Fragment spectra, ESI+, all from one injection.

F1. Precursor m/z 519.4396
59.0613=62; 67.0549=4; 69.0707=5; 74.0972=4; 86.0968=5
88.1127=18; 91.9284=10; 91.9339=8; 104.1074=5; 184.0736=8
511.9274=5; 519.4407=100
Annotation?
Ion formula probably C31H60NaO4+. This ion alone may not settle the call. It comes off at 414 s.

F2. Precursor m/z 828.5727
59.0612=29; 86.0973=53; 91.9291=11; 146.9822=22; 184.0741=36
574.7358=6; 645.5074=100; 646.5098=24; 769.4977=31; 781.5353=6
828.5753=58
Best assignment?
A weak lead: PC 35:1;O2, C43H84NO10P, [M+Na]+. Estimated probability 0.58. It comes off at 412 s.

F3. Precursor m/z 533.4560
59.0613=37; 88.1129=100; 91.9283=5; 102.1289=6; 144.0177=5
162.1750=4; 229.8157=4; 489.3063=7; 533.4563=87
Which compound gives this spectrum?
Composition C32H62NaO4+; not identified further. This ion alone may not settle the call. Some main peaks are unassigned, so the spectrum may be mixed. It comes off at 444 s.

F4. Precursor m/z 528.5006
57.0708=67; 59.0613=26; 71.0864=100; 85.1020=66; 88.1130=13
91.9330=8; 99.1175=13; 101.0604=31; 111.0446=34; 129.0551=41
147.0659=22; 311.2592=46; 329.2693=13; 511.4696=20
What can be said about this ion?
Likely formula C32H62O4 ([M+NH4]+, ion C32H66NO4+). Estimated probability 0.89. It comes off at 430 s.
Ranked candidates for C32H62O4 [M+NH4]+: 16% bis(11-methyldodecyl) hexanedioate, CC(C)CCCCCCCCCCOC(=O)CCCCC(=O)OCCCCCCCCCCC(C)C; 12% ditridecyl hexanedioate, CCCCCCCCCCCCCOC(=O)CCCCC(=O)OCCCCCCCCCCCCC; 72% other

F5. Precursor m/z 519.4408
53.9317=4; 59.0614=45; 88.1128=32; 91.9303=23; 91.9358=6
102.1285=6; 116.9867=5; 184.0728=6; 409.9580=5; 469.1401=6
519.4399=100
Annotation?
Composition C31H60NaO4+; not identified further. This ion alone may not settle the call. Some main peaks are unassigned, so the spectrum may be mixed. It comes off at 444 s.

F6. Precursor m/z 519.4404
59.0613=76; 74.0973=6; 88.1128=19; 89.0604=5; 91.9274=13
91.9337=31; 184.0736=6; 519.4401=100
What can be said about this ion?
Ion formula probably C31H60NaO4+. This ion alone may not settle the call. Some main peaks are unassigned, so the spectrum may be mixed. It comes off at 424 s.

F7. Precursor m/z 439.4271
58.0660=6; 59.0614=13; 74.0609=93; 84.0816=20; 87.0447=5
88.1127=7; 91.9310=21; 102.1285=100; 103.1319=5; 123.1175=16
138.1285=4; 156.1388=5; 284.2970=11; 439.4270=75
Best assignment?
Tentatively CCCCCCCCCCCCCCCCCC(=O)NC1CC(C)(C)N(O)C(C)(C)C1 or a related isomer (C27H54N2O2, [M+H]+). Estimated probability 0.57. It comes off at 438 s.
Ranked candidates for C27H54N2O2 [M+H]+: 57% CCCCCCCCCCCCCCCCCC(=O)NC1CC(C)(C)N(O)C(C)(C)C1; 43% other

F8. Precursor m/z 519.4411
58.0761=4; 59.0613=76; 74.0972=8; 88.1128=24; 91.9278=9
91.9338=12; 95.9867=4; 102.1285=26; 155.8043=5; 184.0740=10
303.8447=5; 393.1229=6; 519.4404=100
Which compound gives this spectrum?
Composition C31H60NaO4+; not identified further. This ion alone may not settle the call. Some main peaks are unassigned, so the spectrum may be mixed. It comes off at 433 s.

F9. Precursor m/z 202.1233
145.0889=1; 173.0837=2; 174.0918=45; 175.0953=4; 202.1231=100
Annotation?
[M+H]+ of C13H15NO; best candidate, uncertain: 6-ethoxy-2,4-dimethylquinoline, CCOc1ccc2nc(C)cc(C)c2c1. Estimated probability 0.67. It comes off at 422 s.
Ranked candidates for C13H15NO [M+H]+: 67% 6-ethoxy-2,4-dimethylquinoline, CCOc1ccc2nc(C)cc(C)c2c1; 33% other

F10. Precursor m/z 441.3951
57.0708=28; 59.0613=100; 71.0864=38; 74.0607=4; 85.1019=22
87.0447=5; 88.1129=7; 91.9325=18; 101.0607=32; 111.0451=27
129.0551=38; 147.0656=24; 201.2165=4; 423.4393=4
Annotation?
Likely formula C27H52O4 ([M+H]+, ion C27H53O4+). Class: Fatty Acyls. Estimated probability 0.90. It comes off at 426 s.
Ranked candidates for C27H52O4 [M+H]+: 14% CCCCCCCCCCCCCOC(=O)CCCCC(=O)OCCCCCCCC (in silico); 86% other

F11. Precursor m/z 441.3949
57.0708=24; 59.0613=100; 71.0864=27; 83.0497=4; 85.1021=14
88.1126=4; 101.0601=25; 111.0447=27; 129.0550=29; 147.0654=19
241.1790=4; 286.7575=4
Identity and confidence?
Likely formula C27H52O4 ([M+H]+, ion C27H53O4+). Estimated probability 0.90. It comes off at 448 s.
Ranked candidates for C27H52O4 [M+H]+: 14% CCCCCCCCCCCCCOC(=O)CCCCC(=O)OCCCCCCCC (in silico); 86% other

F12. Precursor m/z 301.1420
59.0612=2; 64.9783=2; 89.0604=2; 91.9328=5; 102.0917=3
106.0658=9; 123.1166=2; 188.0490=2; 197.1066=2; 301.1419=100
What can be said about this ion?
By mass alone: 106.0658 C7H8N+, 89.0604 C4H9O2+, 59.0612 C2H7N2+. Possible markers: 89.0604 (polyethylene glycol unit). It comes off at 419 s.

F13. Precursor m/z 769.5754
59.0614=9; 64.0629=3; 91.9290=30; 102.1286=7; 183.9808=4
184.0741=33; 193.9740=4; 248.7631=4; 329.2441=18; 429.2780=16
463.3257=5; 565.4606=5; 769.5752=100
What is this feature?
By mass alone: 102.1286 C6H16N+, 59.0614 C2H7N2+. It comes off at 410 s.

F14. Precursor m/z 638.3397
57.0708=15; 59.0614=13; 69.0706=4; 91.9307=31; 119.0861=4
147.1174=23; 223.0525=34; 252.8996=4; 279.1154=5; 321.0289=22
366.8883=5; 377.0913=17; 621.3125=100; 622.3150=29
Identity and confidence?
Likely formula C33H50O7P2 ([M+NH4]+, ion C33H54NO7P2+). This scan alone may not settle the call. Estimated probability 0.79. It comes off at 429 s.
Ranked candidates for C33H50O7P2 [M+NH4]+: 44% CC(C)(C)c1ccc(OP2OCC3(CO2)COP(=O)(Oc2ccc(C(C)(C)C)cc2C(C)(C)C)OC3)c(C(C)(C)C)c1; 56% other

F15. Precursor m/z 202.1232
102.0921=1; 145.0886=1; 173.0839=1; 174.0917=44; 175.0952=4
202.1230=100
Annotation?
[M+H]+ of C13H15NO; best candidate, uncertain: 6-ethoxy-2,4-dimethylquinoline, CCOc1ccc2nc(C)cc(C)c2c1. Estimated probability 0.66. It comes off at 431 s.
Ranked candidates for C13H15NO [M+H]+: 66% 6-ethoxy-2,4-dimethylquinoline, CCOc1ccc2nc(C)cc(C)c2c1; 34% other

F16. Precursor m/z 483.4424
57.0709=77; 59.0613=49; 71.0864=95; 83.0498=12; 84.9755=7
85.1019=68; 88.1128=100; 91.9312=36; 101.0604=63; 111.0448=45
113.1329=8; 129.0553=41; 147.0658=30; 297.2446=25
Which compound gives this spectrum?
Likely formula C30H58O4 ([M+H]+, ion C30H59O4+). Estimated probability 0.96. It comes off at 421 s.
Ranked candidates for C30H58O4 [M+H]+: 24% bis(10-methylundecyl) hexanedioate, CC(C)CCCCCCCCCOC(=O)CCCCC(=O)OCCCCCCCCCC(C)C; 9% didodecyl hexanedioate, CCCCCCCCCCCCOC(=O)CCCCC(=O)OCCCCCCCCCCCC; 5% bis(2-ethyldecyl) hexanedioate, CCCCCCCCC(CC)COC(=O)CCCCC(=O)OCC(CC)CCCCCCCC; 4% bis(2-butyloctyl) hexanedioate, CCCCCCC(CCCC)COC(=O)CCCCC(=O)OCC(CCCC)CCCCCC; 58% other

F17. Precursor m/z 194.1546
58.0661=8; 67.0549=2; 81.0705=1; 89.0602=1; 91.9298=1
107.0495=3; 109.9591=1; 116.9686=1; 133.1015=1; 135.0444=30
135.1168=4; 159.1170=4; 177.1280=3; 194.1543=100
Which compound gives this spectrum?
Likely formula C12H19NO ([M+H]+, ion C12H20NO+). It comes off at 442 s.

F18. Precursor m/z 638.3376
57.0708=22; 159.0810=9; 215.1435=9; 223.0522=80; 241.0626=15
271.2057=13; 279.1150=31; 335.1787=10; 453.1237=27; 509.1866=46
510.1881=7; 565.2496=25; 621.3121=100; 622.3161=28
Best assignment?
[M+NH4]+ of C33H50O7P2; best candidate, uncertain: CC(C)(C)c1ccc(OP2OCC3(CO2)COP(=O)(Oc2ccc(C(C)(C)C)cc2C(C)(C)C)OC3)c(C(C)(C)C)c1. Estimated probability 0.55. It comes off at 412 s.
Ranked candidates for C33H50O7P2 [M+NH4]+: 55% CC(C)(C)c1ccc(OP2OCC3(CO2)COP(=O)(Oc2ccc(C(C)(C)C)cc2C(C)(C)C)OC3)c(C(C)(C)C)c1; 45% other

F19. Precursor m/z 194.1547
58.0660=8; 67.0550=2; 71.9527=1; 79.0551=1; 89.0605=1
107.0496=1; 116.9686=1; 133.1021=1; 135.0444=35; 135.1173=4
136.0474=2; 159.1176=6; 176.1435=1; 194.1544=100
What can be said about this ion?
Likely formula C12H19NO ([M+H]+, ion C12H20NO+). It comes off at 420 s.

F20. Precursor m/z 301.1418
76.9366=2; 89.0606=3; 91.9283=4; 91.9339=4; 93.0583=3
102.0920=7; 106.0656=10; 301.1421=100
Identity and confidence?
By mass alone: 106.0656 C7H8N+, 89.0606 C4H9O2+. Possible markers: 89.0606 (polyethylene glycol unit). It comes off at 428 s.

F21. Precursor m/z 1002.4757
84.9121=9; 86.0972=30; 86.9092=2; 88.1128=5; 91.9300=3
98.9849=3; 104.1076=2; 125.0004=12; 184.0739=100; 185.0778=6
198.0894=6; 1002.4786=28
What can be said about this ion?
By mass alone: 88.1128 C5H14N+, 86.0972 C5H12N+. It comes off at 454 s.

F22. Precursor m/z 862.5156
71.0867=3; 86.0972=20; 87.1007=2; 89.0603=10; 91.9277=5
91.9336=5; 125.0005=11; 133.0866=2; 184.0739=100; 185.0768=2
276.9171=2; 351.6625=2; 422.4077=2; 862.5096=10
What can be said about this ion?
By mass alone: 89.0603 C4H9O2+, 86.0972 C5H12N+. It comes off at 415 s.

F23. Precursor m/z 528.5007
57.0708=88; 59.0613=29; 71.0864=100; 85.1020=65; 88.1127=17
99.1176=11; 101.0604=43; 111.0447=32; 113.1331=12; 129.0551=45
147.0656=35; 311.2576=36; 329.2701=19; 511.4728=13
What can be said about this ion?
Likely formula C32H62O4 ([M+NH4]+, ion C32H66NO4+). Estimated probability 0.89. It comes off at 421 s.
Ranked candidates for C32H62O4 [M+NH4]+: 16% bis(11-methyldodecyl) hexanedioate, CC(C)CCCCCCCCCCOC(=O)CCCCC(=O)OCCCCCCCCCCC(C)C; 12% ditridecyl hexanedioate, CCCCCCCCCCCCCOC(=O)CCCCC(=O)OCCCCCCCCCCCCC; 72% other

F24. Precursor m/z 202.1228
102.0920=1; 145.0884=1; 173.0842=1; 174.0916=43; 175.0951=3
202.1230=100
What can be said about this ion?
[M+H]+ of C13H15NO; best candidate, uncertain: 6-ethoxy-2,4-dimethylquinoline, CCOc1ccc2nc(C)cc(C)c2c1. Estimated probability 0.67. It comes off at 413 s.
Ranked candidates for C13H15NO [M+H]+: 67% 6-ethoxy-2,4-dimethylquinoline, CCOc1ccc2nc(C)cc(C)c2c1; 33% other

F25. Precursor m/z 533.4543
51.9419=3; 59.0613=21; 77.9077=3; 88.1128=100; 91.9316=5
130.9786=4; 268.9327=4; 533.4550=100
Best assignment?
Composition C32H62NaO4+; not identified further. This ion alone may not settle the call. Some main peaks are unassigned, so the spectrum may be mixed. It comes off at 413 s.

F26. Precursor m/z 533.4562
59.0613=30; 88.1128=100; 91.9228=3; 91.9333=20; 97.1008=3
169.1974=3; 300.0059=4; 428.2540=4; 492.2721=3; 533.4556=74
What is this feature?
Composition C32H62NaO4+; not identified further. This ion alone may not settle the call. Some main peaks are unassigned, so the spectrum may be mixed. It comes off at 423 s.

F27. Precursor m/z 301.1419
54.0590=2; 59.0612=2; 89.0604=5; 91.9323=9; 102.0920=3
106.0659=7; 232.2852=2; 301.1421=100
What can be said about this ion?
By mass alone: 106.0659 C7H8N+, 89.0604 C4H9O2+, 59.0612 C2H7N2+. Possible markers: 89.0604 (polyethylene glycol unit). It comes off at 446 s.

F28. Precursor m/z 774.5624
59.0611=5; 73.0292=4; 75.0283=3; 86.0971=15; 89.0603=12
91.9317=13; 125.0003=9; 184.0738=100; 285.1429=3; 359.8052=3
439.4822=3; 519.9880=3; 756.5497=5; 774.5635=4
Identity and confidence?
Likely the lipid PC 34:2;O (C42H80NO9P, [M+H]+). Estimated probability 0.87. It comes off at 437 s.

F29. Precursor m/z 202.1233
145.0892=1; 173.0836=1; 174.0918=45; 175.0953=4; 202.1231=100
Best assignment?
[M+H]+ of C13H15NO; best candidate, uncertain: 6-ethoxy-2,4-dimethylquinoline, CCOc1ccc2nc(C)cc(C)c2c1. Estimated probability 0.67. It comes off at 440 s.
Ranked candidates for C13H15NO [M+H]+: 67% 6-ethoxy-2,4-dimethylquinoline, CCOc1ccc2nc(C)cc(C)c2c1; 33% other

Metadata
Sample origin: Homo sapiens
Instrument: Q-Exactive
Preparation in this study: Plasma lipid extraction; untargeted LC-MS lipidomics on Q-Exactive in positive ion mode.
Material: plasma
Method: positive mode LC-MS, Q-Exactive
Clinical group: early-stage lung cancer
Title: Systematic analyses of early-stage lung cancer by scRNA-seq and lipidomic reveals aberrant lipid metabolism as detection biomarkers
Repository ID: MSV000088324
